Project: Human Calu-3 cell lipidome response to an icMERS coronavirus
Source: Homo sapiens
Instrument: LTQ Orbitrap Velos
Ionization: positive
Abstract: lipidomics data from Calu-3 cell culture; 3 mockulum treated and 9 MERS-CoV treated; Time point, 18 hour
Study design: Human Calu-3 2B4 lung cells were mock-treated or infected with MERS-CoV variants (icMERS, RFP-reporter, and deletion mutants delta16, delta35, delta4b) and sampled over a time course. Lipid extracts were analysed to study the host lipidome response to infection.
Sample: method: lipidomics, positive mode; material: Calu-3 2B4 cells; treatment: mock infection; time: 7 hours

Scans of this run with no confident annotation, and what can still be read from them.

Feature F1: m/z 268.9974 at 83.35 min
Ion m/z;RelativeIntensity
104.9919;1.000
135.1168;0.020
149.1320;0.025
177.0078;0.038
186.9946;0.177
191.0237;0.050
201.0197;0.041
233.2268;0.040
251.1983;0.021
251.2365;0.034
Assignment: Likely salt cluster ion: C6H9O6Na4+.

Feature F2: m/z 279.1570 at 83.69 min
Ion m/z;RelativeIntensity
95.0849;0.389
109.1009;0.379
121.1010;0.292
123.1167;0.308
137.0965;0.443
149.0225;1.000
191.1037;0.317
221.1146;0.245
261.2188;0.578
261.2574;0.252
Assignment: By mass alone: 123.1167 C9H15+, 121.1010 C9H13+, 109.1009 C8H13+, 95.0849 C7H11+. No formula scored well. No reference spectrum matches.

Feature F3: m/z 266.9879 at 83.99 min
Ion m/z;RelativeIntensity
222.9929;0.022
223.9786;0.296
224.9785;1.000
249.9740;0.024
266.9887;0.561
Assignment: Likely inorganic or metal-containing ion.

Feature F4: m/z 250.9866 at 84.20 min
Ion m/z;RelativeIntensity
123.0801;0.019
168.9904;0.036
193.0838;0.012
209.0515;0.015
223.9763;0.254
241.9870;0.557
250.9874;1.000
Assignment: Likely inorganic or metal-containing ion.

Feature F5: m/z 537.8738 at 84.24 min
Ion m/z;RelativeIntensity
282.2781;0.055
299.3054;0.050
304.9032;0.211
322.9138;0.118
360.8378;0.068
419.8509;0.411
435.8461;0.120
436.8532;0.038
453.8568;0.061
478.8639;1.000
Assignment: Likely inorganic or metal-containing ion.

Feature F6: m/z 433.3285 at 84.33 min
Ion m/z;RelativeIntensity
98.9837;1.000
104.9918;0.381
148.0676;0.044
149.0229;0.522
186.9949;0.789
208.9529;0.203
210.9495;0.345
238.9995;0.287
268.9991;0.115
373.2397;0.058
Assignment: Tentative composition C27H45O4+. This scan alone may not settle the call. Much of the strong signal is not assigned to this ion.

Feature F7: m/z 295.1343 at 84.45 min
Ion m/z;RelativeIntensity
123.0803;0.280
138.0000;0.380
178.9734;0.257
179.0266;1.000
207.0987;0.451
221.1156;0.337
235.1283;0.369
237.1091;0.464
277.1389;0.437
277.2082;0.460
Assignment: By mass alone: 123.0803 C8H11O+. No formula scored well. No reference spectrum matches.

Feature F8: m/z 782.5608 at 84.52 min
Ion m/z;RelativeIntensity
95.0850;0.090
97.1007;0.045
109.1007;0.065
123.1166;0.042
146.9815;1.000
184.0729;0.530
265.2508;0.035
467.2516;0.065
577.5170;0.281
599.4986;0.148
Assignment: C42H82NNaO8P+; most likely C42H82NO8P as [M+Na]+. No structure assigned. This scan alone may not settle the call.
Peaks: 95.0850: C7H11+; 97.1007: C7H13+; 109.1007: C8H13+; 123.1166: C9H15+; 146.9815: C2H5NaO4P+; 467.2516: C23H41NaO6P+; 599.4986: C37H68NaO4+

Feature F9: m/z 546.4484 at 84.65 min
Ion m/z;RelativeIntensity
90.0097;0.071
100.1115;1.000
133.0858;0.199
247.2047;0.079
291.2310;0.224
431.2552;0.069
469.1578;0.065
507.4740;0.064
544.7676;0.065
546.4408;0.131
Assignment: Tentative composition C34H60NO4+. This scan alone may not settle the call.
Peaks: 100.1115: C6H14N+; 247.2047: C17H27O+; 291.2310: C19H31O2+

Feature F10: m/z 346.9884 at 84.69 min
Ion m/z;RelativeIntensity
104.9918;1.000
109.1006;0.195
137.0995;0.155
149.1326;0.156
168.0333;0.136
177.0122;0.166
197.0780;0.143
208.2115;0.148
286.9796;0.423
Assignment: By mass alone: 109.1006 C8H13+. No formula scored well. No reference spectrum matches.

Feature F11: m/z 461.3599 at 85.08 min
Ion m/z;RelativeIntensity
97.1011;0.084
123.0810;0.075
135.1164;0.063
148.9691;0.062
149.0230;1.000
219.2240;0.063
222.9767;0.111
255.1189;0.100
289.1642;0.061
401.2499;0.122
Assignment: C29H49O4+; most likely C29H48O4 as [M+H]+. No structure assigned. Class: Benzene and substituted derivatives. This scan alone may not settle the call.
Peaks: 97.1011: C7H13+; 123.0810: C8H11O+; 135.1164: C10H15+; 149.0230: C8H5O3+
Structure candidates for C29H48O4 [M+H]+, most likely first: 1-O-decyl 2-O-undecyl benzene-1,2-dicarboxylate, CCCCCCCCCCCOC(=O)c1ccccc1C(=O)OCCCCCCCCCC: 0.12; 2-henicosoxycarbonylbenzoic acid, CCCCCCCCCCCCCCCCCCCCCOC(=O)c1ccccc1C(=O)O: 0.04; 1-O-octyl 2-O-tridecyl benzene-1,2-dicarboxylate, CCCCCCCCCCCCCOC(=O)c1ccccc1C(=O)OCCCCCCCC: 0.03; other: 0.81

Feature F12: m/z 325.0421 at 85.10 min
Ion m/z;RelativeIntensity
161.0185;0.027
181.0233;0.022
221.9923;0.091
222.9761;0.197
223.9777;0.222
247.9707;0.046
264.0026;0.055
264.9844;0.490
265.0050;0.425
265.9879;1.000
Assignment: Likely calcium adduct ion: CaC16H15NO2S+.

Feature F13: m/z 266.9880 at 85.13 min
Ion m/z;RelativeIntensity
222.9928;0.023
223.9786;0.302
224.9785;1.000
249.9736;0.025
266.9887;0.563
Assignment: Likely inorganic or metal-containing ion.

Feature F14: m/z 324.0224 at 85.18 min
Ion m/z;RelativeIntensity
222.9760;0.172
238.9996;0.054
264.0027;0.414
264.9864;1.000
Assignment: Mass differences fit C2H4O2 to 264.0027. Candidate ion formulas, none certain: C8H16KNO8P+, score 0.53. Top candidate: [M+K]+ of C8H16NO8P. Assuming C8H16KNO8P+: main product ions: 264.9864 C6H11KO7P+, 264.0027 C6H12KNO6P+, 222.9760 C4H9KO6P+. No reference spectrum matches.

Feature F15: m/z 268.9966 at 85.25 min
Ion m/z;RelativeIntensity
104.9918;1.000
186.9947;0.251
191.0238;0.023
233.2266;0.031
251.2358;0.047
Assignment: Likely salt cluster ion: C6H9O6Na4+.

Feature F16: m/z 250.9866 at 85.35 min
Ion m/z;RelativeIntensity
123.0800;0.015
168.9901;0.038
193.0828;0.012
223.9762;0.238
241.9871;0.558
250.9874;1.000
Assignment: Likely inorganic or metal-containing ion.

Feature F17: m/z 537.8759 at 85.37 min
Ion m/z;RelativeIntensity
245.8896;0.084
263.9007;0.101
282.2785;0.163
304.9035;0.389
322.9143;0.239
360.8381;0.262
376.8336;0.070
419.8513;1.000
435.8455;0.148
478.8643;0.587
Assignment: Likely inorganic or metal-containing ion.

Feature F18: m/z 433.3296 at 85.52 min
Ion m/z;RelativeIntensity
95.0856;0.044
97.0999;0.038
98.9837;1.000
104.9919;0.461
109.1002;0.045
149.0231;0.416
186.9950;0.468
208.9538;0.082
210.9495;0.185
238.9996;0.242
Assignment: Tentative composition C27H45O4+. This scan alone may not settle the call. Much of the strong signal is not assigned to this ion.

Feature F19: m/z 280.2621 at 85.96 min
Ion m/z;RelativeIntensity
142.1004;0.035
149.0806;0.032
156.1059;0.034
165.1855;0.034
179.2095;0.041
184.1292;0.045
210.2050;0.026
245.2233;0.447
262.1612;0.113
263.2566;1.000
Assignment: Ion formula C18H34NO+; adduct and structure open. This scan alone may not settle the call. Much of the strong signal is not assigned to this ion.

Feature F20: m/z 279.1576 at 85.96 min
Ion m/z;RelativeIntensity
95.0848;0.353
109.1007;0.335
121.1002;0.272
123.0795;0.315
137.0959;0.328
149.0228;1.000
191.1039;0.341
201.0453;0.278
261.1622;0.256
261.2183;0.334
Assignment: C16H23O4+; most likely C16H22O4 as [M+H]+. No structure assigned. Class: Benzene and substituted derivatives.
Peaks: 95.0848: C7H11+; 109.1007: C8H13+; 121.1002: C9H13+; 123.0795: C8H11O+; 137.0959: C9H13O+; 149.0228: C8H5O3+

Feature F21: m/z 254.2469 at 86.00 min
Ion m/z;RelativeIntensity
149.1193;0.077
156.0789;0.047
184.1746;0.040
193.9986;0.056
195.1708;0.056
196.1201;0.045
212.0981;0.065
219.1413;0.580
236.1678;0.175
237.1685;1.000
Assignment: Ion formula C16H32NO+; adduct and structure open. This scan alone may not settle the call. Much of the strong signal is not assigned to this ion.

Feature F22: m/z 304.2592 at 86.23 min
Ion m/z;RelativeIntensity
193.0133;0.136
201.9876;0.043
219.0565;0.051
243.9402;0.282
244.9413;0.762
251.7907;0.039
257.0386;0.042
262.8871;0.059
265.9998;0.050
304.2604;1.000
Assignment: Tentative composition C18H35NNaO+. Another ion of the same compound would help confirm this.

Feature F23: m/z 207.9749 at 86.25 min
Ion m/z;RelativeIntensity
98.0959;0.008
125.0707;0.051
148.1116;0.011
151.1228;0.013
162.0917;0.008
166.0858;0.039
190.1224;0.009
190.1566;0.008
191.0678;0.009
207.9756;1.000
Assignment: No formula scored well. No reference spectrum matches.

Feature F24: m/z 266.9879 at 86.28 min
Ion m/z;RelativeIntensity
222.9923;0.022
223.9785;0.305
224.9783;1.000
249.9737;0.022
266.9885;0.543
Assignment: Likely inorganic or metal-containing ion.

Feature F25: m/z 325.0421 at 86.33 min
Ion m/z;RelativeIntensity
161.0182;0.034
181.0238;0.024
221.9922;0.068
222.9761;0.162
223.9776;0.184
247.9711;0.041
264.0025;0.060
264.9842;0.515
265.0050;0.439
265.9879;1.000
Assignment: Likely calcium adduct ion: CaC16H15NO2S+.

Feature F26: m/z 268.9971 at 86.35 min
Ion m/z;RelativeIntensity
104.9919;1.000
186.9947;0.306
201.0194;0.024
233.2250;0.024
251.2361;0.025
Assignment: Likely salt cluster ion: C6H9O6Na4+.

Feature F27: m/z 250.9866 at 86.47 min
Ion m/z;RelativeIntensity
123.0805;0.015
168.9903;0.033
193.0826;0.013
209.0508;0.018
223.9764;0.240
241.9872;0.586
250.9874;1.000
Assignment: Likely inorganic or metal-containing ion.

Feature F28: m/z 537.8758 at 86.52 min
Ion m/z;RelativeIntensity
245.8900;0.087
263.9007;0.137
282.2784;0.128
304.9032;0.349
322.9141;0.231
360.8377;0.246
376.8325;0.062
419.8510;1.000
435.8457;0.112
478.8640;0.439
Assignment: Likely inorganic or metal-containing ion.

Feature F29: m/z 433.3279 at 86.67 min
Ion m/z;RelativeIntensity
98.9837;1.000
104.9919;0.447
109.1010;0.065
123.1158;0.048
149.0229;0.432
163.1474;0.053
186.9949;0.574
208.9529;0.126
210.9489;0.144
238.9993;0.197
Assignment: Tentative composition C27H45O4+. This scan alone may not settle the call. Much of the strong signal is not assigned to this ion.

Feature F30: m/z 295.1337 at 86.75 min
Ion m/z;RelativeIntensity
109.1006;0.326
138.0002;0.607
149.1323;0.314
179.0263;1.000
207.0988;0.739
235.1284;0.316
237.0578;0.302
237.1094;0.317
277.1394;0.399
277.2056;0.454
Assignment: By mass alone: 109.1006 C8H13+. No formula scored well. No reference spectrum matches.

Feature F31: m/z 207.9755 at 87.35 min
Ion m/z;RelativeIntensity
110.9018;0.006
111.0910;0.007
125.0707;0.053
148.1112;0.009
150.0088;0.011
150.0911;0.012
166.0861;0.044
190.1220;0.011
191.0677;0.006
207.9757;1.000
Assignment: No formula scored well. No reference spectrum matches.

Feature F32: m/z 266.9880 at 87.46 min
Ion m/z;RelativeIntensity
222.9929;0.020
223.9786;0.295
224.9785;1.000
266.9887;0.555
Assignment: Likely inorganic or metal-containing ion.

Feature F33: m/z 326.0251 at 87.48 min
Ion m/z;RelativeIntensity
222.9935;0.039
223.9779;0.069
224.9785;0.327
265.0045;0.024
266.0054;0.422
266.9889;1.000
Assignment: Mass differences fit C2H4O2 to 266.0054. Candidate ion formulas, none certain: C14H7F3NO5+, score 0.31. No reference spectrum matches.

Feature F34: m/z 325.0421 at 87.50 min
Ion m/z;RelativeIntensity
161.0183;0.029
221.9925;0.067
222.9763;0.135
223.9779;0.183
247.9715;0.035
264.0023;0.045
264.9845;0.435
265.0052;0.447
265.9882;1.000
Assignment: Likely calcium adduct ion: CaC16H15NO2S+.
